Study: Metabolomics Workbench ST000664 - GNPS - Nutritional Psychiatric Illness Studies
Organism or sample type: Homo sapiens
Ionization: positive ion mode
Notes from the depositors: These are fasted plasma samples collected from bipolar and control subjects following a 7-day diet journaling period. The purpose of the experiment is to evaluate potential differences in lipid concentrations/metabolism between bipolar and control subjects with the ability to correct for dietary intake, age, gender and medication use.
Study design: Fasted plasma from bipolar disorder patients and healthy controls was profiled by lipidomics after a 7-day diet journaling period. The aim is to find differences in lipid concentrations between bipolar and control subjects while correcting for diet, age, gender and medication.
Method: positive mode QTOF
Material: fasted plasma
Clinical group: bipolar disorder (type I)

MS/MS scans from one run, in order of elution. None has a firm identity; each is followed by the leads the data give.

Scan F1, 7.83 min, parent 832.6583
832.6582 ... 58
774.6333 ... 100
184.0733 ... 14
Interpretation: Probably HexCer 42:2;O2, C48H91NO8, as [M+Na]+. Another ion of the same compound would help confirm this. (p = 0.74)

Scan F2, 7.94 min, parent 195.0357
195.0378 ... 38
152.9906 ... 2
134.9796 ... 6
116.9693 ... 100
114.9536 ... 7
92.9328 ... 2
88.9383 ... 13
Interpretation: Likely inorganic or metal-containing ion. (p = 0.80)

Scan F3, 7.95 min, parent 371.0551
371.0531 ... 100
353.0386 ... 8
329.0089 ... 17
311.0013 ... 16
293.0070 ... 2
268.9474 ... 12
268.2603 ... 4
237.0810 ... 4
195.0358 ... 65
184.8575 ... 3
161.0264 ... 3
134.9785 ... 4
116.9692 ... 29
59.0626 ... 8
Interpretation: Likely metal adduct ion. This scan alone may not settle the call. (p = 0.74)

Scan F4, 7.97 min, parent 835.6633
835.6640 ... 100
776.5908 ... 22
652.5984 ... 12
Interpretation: Lipid SM 42:2;O2 (C47H93N2O6P, [M+Na]+); chains and positions are not fixed. (p = 0.95).
Annotated peaks: m/z 835.6640 precursor; m/z 776.5908 C44H84NNaO6P+

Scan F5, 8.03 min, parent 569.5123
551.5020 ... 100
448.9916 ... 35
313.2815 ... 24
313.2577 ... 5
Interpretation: Likely inorganic or metal-containing ion. (p = 0.80)

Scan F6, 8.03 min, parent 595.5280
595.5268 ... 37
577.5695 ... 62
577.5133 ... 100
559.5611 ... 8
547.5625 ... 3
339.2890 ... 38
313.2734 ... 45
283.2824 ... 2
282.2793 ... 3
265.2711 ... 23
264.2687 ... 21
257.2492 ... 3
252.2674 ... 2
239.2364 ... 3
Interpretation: Ion formula C37H71O5+; adduct and structure open.

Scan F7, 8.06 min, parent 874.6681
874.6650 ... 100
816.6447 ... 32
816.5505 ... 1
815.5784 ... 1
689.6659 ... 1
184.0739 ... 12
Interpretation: Ion formula probably C52H93NO7P+. (p = 0.59).
Annotated peaks: m/z 874.6650 precursor; m/z 184.0739 C5H15NO4P+

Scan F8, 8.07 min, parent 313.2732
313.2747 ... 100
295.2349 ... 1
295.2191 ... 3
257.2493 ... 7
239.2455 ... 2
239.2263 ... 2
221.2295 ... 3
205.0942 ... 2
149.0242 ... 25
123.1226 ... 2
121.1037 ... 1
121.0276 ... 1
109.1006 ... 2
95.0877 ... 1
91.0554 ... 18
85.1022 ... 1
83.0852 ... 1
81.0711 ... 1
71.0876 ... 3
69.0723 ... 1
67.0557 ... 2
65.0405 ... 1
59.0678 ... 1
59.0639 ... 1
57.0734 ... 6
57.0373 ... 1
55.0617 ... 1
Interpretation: Ion formula C19H37O3+; adduct and structure open. This scan alone may not settle the call.
